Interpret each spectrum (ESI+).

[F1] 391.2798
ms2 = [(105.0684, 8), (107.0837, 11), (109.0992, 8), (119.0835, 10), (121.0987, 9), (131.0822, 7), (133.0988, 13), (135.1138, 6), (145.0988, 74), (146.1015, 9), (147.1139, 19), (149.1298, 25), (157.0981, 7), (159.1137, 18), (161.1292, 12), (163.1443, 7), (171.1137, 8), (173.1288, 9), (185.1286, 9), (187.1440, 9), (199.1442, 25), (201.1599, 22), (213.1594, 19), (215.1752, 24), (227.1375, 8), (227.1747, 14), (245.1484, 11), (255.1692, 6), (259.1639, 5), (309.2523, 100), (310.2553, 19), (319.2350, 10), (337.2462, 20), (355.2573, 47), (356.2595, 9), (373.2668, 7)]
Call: Ion formula C24H39O4+; adduct and structure open. A better scan would help confirm this. Much of the strong signal is not assigned to this ion. Elutes at 7.9 min.

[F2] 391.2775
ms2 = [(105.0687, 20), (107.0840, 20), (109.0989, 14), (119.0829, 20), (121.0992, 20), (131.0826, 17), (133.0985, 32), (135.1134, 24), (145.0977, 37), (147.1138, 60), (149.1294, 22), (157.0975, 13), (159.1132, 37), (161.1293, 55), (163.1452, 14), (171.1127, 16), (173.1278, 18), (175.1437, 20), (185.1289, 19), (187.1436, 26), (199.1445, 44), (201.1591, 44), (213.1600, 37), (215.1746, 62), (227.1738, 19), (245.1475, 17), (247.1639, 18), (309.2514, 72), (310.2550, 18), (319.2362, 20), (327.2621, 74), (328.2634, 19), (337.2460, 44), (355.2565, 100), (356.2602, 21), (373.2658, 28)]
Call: Mass differences fit H2O to 373.2658, 2 H2O to 355.2565, 3 H2O to 337.2460, CH2O2 + H2O to 327.2621. Tentative formulas, best first: C19H39N2O6+ 0.45. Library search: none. Elutes at 7.5 min.

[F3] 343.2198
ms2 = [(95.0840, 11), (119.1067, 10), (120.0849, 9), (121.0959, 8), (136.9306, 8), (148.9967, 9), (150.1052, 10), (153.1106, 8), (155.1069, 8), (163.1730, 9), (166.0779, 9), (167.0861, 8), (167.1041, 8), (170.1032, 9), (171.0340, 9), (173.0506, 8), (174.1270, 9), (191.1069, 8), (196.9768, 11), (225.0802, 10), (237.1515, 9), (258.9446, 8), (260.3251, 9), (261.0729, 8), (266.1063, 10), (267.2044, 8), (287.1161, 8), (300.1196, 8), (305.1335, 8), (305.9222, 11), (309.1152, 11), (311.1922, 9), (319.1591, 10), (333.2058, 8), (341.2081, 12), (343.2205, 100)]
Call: Best ion formula, uncertain: C20H32NaO3+. Another ion of the same compound would help confirm this. Elutes at 9.4 min.

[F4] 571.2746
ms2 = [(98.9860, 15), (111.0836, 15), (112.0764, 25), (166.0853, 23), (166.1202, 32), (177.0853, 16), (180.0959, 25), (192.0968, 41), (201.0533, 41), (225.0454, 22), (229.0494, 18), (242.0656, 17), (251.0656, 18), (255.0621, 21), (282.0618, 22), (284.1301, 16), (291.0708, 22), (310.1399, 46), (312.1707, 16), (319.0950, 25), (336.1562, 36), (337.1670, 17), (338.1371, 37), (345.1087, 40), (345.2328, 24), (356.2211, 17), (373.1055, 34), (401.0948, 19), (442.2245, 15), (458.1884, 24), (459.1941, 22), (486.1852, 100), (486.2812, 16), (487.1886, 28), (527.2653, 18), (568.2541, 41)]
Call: Ion C34H39N2O6+, likely [M+H]+ of C34H38N2O6; structure open. Class: Benzodioxoles. A better scan would help confirm this. Estimated probability 0.81. Elutes at 9.6 min.
Peak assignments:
112.0764 C6H10NO+
166.0853 C9H12NO2+
177.0853 C6H13N2O4+
201.0533 C12H9O3+
229.0494 C13H9O4+
242.0656 C10H12NO6+
251.0656 C11H11N2O5+
255.0621 C10H11N2O6+
284.1301 C17H18NO3+
338.1371 C20H20NO4+
345.2328 C24H29N2+
356.2211 C22H30NO3+
373.1055 C23H17O5+
442.2245 C25H32NO6+
Chance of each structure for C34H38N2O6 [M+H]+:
O=C(C1C=CC(c2ccc3c(c2)OCO3)C(C=Cc2ccc3c(c2)OCO3)C1C(=O)N1CCCCC1)N1CCCCC1 0.23
O=C(C1C=CC(c2ccc3c(c2)OCO3)C(C(=O)N2CCCCC2)C1C=Cc1ccc2c(c1)OCO2)N1CCCCC1 0.10
Pipercyclobutanamide A(rel), O=C(C=CC1C(C=Cc2ccc3c(c2)OCO3)C(C(=O)N2CCCCC2)C1c1ccc2c(c1)OCO2)N1CCCCC1 0.04
O=C(C=CC1C(c2ccc3c(c2)OCO3)C=CC(C(=O)N2CCCCC2)C1c1ccc2c(c1)OCO2)N1CCCCC1 0.04
none of these 0.59

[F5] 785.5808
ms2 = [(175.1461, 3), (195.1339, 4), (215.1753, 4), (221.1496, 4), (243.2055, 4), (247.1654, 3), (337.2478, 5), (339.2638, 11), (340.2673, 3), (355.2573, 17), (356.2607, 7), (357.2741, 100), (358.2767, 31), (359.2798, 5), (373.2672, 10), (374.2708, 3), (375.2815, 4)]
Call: Best ion formula, uncertain: C48H79O8+. What was isolated is the M+2 isotope of that ion. Elutes at 8.4 min.

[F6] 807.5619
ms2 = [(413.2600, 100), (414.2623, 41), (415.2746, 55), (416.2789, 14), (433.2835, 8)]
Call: Ion formula C48H80NaO8+; adduct and structure open. Much of the strong signal is not assigned to this ion. Elutes at 8.5 min.

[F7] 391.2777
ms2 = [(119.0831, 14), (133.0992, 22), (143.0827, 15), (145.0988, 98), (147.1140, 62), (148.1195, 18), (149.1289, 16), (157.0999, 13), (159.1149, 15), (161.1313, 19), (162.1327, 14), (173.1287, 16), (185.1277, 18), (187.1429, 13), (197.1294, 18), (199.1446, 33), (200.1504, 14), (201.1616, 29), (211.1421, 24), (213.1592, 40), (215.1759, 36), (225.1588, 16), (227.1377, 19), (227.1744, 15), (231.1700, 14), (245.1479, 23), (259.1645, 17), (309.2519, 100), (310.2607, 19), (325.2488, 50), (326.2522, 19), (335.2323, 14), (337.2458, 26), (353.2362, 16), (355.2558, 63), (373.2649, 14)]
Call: Mass differences fit H2O to 373.2649, 2 H2O to 355.2558, 3 H2O to 337.2458. Tentative formulas, best first: C19H39N2O6+ 0.26. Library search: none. Elutes at 8.1 min.

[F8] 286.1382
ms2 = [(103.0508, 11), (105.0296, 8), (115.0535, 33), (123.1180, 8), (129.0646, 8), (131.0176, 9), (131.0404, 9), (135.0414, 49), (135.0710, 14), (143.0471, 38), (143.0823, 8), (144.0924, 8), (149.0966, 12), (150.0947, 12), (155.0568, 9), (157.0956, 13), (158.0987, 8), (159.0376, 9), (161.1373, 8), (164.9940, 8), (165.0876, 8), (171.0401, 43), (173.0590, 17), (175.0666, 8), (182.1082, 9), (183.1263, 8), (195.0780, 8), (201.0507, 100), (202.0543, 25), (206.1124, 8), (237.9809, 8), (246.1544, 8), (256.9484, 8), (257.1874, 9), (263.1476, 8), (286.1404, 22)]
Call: Mass differences fit C5H7NO3 to 157.0956. Formula: undetermined. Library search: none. Elutes at 7.6 min.

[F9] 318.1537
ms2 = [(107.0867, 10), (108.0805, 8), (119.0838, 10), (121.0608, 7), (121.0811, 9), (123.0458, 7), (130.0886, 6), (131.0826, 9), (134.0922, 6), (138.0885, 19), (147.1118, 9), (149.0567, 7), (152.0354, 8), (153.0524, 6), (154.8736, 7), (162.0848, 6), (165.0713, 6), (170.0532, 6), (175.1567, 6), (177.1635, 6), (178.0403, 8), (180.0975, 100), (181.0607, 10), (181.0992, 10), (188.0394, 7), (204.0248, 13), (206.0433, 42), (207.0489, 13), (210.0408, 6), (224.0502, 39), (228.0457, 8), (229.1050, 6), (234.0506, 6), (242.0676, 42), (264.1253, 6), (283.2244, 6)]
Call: Mass differences fit C6H12O6 to 138.0885. Low-mass fragments fit 107.0867 C8H11+. Formula: undetermined. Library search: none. Elutes at 7.5 min.

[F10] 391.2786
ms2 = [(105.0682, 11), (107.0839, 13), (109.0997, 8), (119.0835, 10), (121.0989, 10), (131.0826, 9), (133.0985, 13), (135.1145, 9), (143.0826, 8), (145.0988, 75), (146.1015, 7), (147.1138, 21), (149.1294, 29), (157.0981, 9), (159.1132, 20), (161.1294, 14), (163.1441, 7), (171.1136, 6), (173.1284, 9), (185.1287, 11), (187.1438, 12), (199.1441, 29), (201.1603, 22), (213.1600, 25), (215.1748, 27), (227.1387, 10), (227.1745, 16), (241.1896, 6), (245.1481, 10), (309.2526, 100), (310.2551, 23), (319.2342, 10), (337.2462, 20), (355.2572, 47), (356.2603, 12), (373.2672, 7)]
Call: Mass differences fit 2 H2O to 355.2572, 3 H2O to 337.2462. Tentative formulas, best first: C19H39N2O6+ 0.64. If right, neutral C19H38N2O6, [M+H]+. Assuming C19H39N2O6+: peaks explained: 373.2672 C19H37N2O5+, 355.2572 C19H35N2O4+, 309.2526 C18H33N2O2+, 245.1481 C11H21N2O4+, 241.1896 C13H25N2O2+, 227.1745 C12H23N2O2+, 215.1748 C11H23N2O2+, 213.1600 C11H21N2O2+, 201.1603 C10H21N2O2+, 199.1441 C10H19N2O2+, 187.1438 C9H19N2O2+, 185.1287 C9H17N2O2+, 173.1284 C8H17N2O2+, 171.1136 C8H15N2O2+, 163.1441 C7H19N2O2+, 161.1294 C7H17N2O2+, 159.1132 C7H15N2O2+, 157.0981 C7H13N2O2+, 149.1294 C6H17N2O2+, 147.1138 C6H15N2O2+, 145.0988 C6H13N2O2+, 143.0826 C6H11N2O2+, 135.1145 C5H15N2O2+, 133.0985 C5H13N2O2+, 131.0826 C5H11N2O2+, 121.0989 C4H13N2O2+, 109.0997 C8H13+, 107.0839 C8H11+, 105.0682 C8H9+. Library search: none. Elutes at 7.9 min.

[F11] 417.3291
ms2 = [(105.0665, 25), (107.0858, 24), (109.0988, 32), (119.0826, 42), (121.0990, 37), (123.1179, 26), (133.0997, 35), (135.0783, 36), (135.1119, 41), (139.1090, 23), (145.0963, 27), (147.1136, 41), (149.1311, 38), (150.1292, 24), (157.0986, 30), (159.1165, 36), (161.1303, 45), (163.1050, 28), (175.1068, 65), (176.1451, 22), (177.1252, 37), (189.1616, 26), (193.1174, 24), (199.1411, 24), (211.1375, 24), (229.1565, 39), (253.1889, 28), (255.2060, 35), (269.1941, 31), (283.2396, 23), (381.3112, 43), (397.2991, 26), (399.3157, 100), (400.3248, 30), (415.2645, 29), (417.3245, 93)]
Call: Mass differences fit H2O to 399.3157, 2 H2O to 381.3112. Low-mass fragments fit 150.1292 C10H16N+, 123.1179 C9H15+. Formula: undetermined. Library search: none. Elutes at 8.8 min.

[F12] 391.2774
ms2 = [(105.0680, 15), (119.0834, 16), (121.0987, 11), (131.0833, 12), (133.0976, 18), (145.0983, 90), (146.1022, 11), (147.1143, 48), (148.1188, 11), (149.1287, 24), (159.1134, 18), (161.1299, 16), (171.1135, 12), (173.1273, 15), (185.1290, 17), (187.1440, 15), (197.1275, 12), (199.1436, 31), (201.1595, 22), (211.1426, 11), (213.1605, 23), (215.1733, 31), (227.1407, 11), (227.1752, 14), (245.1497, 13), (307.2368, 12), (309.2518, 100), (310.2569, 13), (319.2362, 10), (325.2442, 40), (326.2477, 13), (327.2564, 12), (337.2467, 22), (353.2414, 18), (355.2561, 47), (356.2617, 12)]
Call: Mass differences fit 2 H2O to 355.2561, 3 H2O to 337.2467. Tentative formulas, best first: C19H39N2O6+ 0.22. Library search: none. Elutes at 8.1 min.

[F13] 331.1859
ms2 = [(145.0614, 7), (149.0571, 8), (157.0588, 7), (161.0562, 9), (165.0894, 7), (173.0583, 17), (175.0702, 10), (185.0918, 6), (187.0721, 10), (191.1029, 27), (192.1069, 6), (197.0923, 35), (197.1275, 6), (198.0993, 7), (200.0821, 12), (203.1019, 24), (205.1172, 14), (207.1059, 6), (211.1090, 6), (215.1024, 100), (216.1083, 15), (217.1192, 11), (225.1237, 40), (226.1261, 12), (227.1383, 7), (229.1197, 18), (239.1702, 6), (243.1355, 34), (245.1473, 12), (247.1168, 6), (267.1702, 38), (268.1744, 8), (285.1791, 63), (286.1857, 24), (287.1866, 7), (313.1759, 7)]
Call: Best ion formula, uncertain: C20H27O4+. A better scan would help confirm this. Much of the strong signal is not assigned to this ion. Elutes at 8.6 min.

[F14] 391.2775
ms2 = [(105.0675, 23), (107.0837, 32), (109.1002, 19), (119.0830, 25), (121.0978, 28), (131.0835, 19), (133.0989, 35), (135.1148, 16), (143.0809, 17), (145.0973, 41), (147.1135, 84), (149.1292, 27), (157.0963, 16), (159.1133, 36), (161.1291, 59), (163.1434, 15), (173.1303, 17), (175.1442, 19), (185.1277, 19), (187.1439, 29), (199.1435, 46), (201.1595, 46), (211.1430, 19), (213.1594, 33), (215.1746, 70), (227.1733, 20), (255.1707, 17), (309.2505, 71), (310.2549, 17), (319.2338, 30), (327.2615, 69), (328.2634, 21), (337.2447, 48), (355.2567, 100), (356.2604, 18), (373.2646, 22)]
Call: Mass differences fit H2O to 373.2646, 2 H2O to 355.2567, 3 H2O to 337.2447, CH2O2 + H2O to 327.2615. Tentative formulas, best first: C19H39N2O6+ 0.41. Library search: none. Elutes at 7.6 min.

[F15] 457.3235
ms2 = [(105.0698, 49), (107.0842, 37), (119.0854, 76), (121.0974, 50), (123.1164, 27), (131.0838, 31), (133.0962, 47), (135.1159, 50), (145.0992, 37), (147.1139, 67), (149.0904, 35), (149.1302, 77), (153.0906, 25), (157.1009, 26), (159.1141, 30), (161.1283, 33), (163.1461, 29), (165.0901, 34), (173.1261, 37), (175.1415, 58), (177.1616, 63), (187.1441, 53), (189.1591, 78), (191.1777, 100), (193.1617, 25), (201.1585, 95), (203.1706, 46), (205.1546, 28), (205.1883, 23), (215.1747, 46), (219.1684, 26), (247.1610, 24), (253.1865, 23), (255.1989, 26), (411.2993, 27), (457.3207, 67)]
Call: Best ion formula, uncertain: C29H43O4+. What was isolated is the M+2 isotope of that ion. Elutes at 8.2 min.

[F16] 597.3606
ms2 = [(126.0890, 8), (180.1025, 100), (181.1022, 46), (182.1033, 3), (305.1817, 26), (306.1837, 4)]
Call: Likely Stercobilinogen, CCC1C(=O)NC(Cc2[nH]c(Cc3[nH]c(CC4NC(=O)C(C)C4CC)c(C)c3CCC(=O)O)c(CCC(=O)O)c2C)C1C (C33H48N4O6, [M+H]+). Estimated probability 0.71. Elutes at 7.5 min.
Peak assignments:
180.1025 C10H14NO2+
181.1022 C14H13+
305.1817 C12H25N4O5+
Chance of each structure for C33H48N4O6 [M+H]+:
Stercobilinogen, CCC1C(=O)NC(Cc2[nH]c(Cc3[nH]c(CC4NC(=O)C(C)C4CC)c(C)c3CCC(=O)O)c(CCC(=O)O)c2C)C1C 0.71
none of these 0.29

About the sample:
Sample origin: Homo sapiens
Instrument: maXis
Study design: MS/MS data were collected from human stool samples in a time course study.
Material: stool
Method: maXis instrument, MS/MS
Data set: Human Stool Study from Human Stool
Repository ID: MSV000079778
